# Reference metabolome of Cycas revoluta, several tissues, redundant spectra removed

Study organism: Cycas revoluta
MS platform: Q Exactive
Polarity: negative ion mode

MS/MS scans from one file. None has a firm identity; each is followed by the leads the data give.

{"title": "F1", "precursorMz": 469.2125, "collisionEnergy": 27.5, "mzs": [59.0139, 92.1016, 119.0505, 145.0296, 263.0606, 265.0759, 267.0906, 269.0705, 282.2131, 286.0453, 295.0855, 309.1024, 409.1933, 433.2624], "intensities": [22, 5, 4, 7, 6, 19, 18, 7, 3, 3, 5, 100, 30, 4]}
Low-mass fragments fit 59.0139 C2H3O2-. Ranked ion formulas (unconfirmed): C29H29N2O4- (score 0.41, explains 65%); C21H33N4O6S- (score 0.14, explains 75%).

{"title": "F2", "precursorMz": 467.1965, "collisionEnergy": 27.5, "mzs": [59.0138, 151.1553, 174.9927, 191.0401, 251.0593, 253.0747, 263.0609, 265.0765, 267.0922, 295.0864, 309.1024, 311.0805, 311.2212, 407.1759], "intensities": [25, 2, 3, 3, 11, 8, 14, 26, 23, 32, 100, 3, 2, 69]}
Mass differences fit C2H4O2 to 407.1759. Low-mass fragments fit 59.0138 C2H3O2-. Ranked ion formulas (unconfirmed): C21H31N4O6S- (score 0.19, explains 88%).

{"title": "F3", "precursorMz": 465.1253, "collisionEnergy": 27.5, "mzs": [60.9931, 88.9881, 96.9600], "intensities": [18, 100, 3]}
Tentative composition C18H25O14-.
Peaks:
  m/z 88.9881 C2HO4-
  m/z 60.9931 CHO3-
